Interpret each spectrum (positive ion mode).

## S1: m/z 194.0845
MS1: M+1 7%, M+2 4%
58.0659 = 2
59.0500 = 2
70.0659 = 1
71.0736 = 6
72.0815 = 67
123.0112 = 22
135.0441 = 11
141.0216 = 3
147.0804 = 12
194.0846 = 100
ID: Ion formula probably C7H16NO3S+. Estimated probability 0.77. It comes off at 6.8 min. CE 35.
Assigned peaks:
- m/z 72.0815 C4H10N+
- m/z 123.0112 C3H7O3S+ (C4H9N lost)
- m/z 194.0846 precursor

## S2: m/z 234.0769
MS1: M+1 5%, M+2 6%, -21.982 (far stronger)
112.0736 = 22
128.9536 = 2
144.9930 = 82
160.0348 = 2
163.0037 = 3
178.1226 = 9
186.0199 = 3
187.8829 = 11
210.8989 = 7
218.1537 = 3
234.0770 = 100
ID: Tentatively C[N+](C)(CCO)CCCS(=O)(=O)[O-] (C7H17NO4S, [M+Na]+). Class: Organic sulfonic acids and derivatives. Estimated probability 0.54. It comes off at 6.8 min. CE 35.
Chance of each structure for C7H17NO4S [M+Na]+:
- C[N+](C)(CCO)CCCS(=O)(=O)[O-], p=0.54
- none of these, p=0.46
Assigned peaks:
- m/z 112.0736 C4H11NNaO+
- m/z 144.9930 C3H6NaO3S+ (C4H11NO lost)
- m/z 234.0770 precursor

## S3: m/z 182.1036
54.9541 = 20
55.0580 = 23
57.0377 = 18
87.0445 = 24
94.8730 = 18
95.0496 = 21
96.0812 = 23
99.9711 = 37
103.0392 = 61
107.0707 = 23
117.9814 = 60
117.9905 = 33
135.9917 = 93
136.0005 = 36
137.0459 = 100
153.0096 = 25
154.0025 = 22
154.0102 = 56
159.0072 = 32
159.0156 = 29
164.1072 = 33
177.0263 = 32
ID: Precursor loses C2H7N to 137.0459. Small ions: 137.0459 C5H5N4O+, 107.0707 C4H11O3+. The spectrum may be mixed. It comes off at 6.8 min. CE 35.

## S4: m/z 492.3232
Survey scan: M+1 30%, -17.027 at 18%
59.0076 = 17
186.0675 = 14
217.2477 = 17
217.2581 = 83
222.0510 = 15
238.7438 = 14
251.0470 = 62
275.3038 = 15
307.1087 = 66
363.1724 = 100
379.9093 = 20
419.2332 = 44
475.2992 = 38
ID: Ion formula probably C28H47NO4P+. A better scan would help confirm this. It comes off at 6.8 min. CE 35.

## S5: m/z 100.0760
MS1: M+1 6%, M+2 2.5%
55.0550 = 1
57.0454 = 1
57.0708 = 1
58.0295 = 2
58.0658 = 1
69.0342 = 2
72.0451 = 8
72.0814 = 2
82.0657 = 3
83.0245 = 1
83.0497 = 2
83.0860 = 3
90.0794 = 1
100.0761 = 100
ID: Ion C5H10NO+, likely [M+H]+ of C5H9NO; structure open. Estimated probability 0.88. It comes off at 6.8 min. CE 35.
Chance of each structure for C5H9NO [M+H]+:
- Butyl isocyanate, CCCCN=C=O, p=0.17
- 4-ethylazetidin-2-one, CCC1CC(=O)N1, p=0.07
- none of these, p=0.76
Assigned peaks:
- m/z 55.0550 C4H7+ (CH3NO lost)
- m/z 57.0708 C4H9+ (HNCO lost)
- m/z 58.0295 C2H4NO+ (C3H6 lost)
- m/z 58.0658 C3H8N+ (C2H2O lost)
- m/z 69.0342 C4H5O+ (CH5N lost)
- m/z 72.0451 C3H6NO+ (C2H4 lost)
- m/z 72.0814 C4H10N+ (CO lost)
- m/z 82.0657 C5H8N+ (H2O lost)
- m/z 83.0497 C5H7O+ (NH3 lost)
- m/z 100.0761 precursor

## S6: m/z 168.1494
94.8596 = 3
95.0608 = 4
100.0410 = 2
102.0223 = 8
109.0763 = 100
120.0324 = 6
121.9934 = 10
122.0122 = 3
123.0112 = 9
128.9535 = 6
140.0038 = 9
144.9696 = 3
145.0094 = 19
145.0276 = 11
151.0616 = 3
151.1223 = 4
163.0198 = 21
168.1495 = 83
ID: Ion C9H18N3+, likely [M+H]+ of C9H17N3; structure open. Estimated probability 0.75. The spectrum may be mixed. It comes off at 6.8 min. CE 35.
Chance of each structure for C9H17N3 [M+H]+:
- N-[2-(1H-imidazol-5-yl)ethyl]-N-methylpropan-2-amine, CC(C)N(C)CCc1cnc[nH]1, p=0.07
- N-[2-(1H-imidazol-5-yl)ethyl]-N-methylpropan-1-amine, CCCN(C)CCc1cnc[nH]1, p=0.06
- none of these, p=0.87
Assigned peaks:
- m/z 95.0608 C5H7N2+ (C4H11N lost)
- m/z 109.0763 C6H9N2+ (C3H9N lost)
- m/z 168.1495 precursor

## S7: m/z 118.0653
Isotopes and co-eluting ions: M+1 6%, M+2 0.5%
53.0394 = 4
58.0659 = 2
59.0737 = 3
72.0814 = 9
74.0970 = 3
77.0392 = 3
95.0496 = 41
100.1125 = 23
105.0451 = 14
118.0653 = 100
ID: The ion is C8H8N+. It comes off at 6.8 min. CE 35.

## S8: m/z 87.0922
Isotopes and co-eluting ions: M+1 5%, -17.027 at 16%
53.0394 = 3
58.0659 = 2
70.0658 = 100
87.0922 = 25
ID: Ion C4H11N2+, likely [M+H]+ of C4H10N2; structure open. Estimated probability 0.85. It comes off at 6.8 min. CE 35.
Chance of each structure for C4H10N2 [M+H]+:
- 2-methylprop-1-ene-1,1-diamine, CC(C)=C(N)N, p=0.11
- 1-imino-2-methylpropan-2-amine, CC(C)(N)C=N, p=0.04
- but-3-ene-1,1-diamine, C=CCC(N)N, p=0.04
- 2-(methylideneamino)propan-2-amine, C=NC(C)(C)N, p=0.04
- pyrrolidin-3-amine, NC1CCNC1, p=0.03
- none of these, p=0.74
Assigned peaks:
- m/z 70.0658 C4H8N+ (NH3 lost)
- m/z 87.0922 precursor

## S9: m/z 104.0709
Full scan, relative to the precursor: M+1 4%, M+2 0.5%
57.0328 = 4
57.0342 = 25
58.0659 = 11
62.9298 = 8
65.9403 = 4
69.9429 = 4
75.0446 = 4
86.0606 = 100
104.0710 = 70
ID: Likely 3-aminoisobutanoic acid, CC(CN)C(=O)O (C4H9NO2, [M+H]+). Estimated probability 0.77. It comes off at 6.9 min. CE 35.
Chance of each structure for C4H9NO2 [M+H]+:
- 3-aminoisobutanoic acid, CC(CN)C(=O)O, p=0.77
- none of these, p=0.23
Assigned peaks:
- m/z 57.0328 C3H5O+ (CH5NO lost)
- m/z 57.0342 C3H5O+ (CH5NO lost)
- m/z 58.0659 C3H8N+ (CH2O2 lost)
- m/z 75.0446 C3H7O2+ (CH3N lost)
- m/z 86.0606 C4H8NO+ (H2O lost)
- m/z 104.0710 precursor

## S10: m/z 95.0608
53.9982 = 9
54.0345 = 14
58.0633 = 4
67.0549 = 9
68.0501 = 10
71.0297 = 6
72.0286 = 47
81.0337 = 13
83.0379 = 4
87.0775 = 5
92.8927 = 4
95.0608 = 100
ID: Small ions: 68.0501 C4H6N+, 67.0549 C5H7+. The spectrum may be mixed. It comes off at 6.9 min. CE 35.

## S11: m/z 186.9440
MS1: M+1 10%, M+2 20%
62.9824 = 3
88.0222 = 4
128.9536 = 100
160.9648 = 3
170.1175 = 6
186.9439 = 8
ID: Reads as inorganic or metal-containing ion. Estimated probability 0.80. It comes off at 6.9 min. CE 35.

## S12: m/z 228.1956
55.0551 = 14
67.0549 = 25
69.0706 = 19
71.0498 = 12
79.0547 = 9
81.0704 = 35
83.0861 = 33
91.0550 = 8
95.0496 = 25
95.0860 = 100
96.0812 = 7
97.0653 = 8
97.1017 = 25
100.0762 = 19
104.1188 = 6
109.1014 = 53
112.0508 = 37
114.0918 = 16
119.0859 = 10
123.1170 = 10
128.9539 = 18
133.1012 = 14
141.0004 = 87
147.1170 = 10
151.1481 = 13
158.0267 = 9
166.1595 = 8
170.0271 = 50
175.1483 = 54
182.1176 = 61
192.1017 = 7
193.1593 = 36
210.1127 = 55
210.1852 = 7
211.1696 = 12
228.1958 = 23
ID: Ion C13H26NO2+, likely [M+H]+ of C13H25NO2; structure open. Estimated probability 0.71. The spectrum may be mixed. It comes off at 7.0 min. CE 35.
Chance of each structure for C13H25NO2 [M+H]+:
- 13-aminotridec-8-enoic acid, NCCCCC=CCCCCCCC(=O)O, p=0.33
- none of these, p=0.67
Assigned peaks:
- m/z 55.0551 C4H7+
- m/z 67.0549 C5H7+
- m/z 69.0706 C5H9+
- m/z 71.0498 C4H7O+
- m/z 79.0547 C6H7+
- m/z 81.0704 C6H9+
- m/z 83.0861 C6H11+
- m/z 91.0550 C7H7+
- m/z 95.0496 C6H7O+
- m/z 95.0860 C7H11+
- m/z 96.0812 C6H10N+
- m/z 97.0653 C6H9O+
- m/z 97.1017 C7H13+
- m/z 100.0762 C5H10NO+
- m/z 109.1014 C8H13+
- m/z 114.0918 C6H12NO+
- m/z 119.0859 C9H11+
- m/z 123.1170 C9H15+
- m/z 133.1012 C10H13+ (C3H13NO2 lost)
- m/z 147.1170 C11H15+ (C2H11NO2 lost)
- m/z 151.1481 C11H19+ (C2H7NO2 lost)
- m/z 166.1595 C11H20N+ (C2H6O2 lost)
- m/z 175.1483 C13H19+ (2 H2O + NH3 lost)
- m/z 193.1593 C13H21O+ (H2O + NH3 lost)
- m/z 210.1852 C13H24NO+ (H2O lost)
- m/z 211.1696 C13H23O2+ (NH3 lost)
- m/z 228.1958 precursor

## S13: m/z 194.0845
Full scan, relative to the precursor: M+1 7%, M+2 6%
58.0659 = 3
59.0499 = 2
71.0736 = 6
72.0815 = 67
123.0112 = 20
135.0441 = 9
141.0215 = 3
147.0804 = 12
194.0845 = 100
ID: Ion formula probably C7H16NO3S+. Estimated probability 0.77. It comes off at 7.0 min. CE 35.
Assigned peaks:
- m/z 58.0659 C3H8N+
- m/z 72.0815 C4H10N+
- m/z 123.0112 C3H7O3S+ (C4H9N lost)
- m/z 194.0845 precursor

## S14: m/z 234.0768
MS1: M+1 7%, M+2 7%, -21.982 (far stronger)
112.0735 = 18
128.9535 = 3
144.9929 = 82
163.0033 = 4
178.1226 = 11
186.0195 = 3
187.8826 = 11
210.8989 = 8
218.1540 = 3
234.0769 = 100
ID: Tentatively C[N+](C)(CCO)CCCS(=O)(=O)[O-] (C7H17NO4S, [M+Na]+). Class: Organic sulfonic acids and derivatives. Estimated probability 0.54. It comes off at 7.0 min. CE 35.
Chance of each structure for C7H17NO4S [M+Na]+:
- C[N+](C)(CCO)CCCS(=O)(=O)[O-], p=0.54
- none of these, p=0.46
Assigned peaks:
- m/z 112.0735 C4H11NNaO+
- m/z 144.9929 C3H6NaO3S+ (C4H11NO lost)
- m/z 163.0033 C3H8NaO4S+ (C4H9N lost)
- m/z 234.0769 precursor

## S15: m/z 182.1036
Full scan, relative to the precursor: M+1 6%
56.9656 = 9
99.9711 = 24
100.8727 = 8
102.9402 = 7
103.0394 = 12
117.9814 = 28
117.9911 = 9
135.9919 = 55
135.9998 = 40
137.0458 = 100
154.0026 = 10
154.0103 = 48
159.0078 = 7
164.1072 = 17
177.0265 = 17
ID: Ion formula probably C7H12N5O+. A better scan would help confirm this. It comes off at 7.0 min. CE 35.

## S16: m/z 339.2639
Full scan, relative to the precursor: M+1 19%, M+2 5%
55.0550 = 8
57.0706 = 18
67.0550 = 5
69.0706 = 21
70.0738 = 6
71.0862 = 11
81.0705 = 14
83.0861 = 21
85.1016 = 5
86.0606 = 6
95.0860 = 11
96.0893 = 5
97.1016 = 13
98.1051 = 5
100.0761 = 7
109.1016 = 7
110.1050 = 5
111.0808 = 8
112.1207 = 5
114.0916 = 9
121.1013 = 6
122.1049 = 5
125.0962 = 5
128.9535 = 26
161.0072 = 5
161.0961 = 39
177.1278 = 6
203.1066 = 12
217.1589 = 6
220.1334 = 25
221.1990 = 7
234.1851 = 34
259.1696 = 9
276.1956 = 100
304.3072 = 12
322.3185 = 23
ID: Small ions: 161.0961 C11H13O+, 125.0962 C8H13O+, 121.1013 C9H13+, 114.0916 C6H12NO+, 111.0808 C7H11O+, 109.1016 C8H13+, 100.0761 C5H10NO+, 97.1016 C7H13+, 95.0860 C7H11+, 86.0606 C4H8NO+, 85.1016 C6H13+, 83.0861 C6H11+, 81.0705 C6H9+, 71.0862 C5H11+, 69.0706 C5H9+. It comes off at 7.0 min. CE 35.

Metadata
Mass spectrometer: Q Exactive
Treatment: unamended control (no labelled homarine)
Setting: Puget Sound seawater, 8 m depth, summer
Material: marine particulate matter on filter
Method: HILIC positive mode DDA
Latitude and longitude as deposited: 48.15 N, 123.01 W
Time: 0 hours
Data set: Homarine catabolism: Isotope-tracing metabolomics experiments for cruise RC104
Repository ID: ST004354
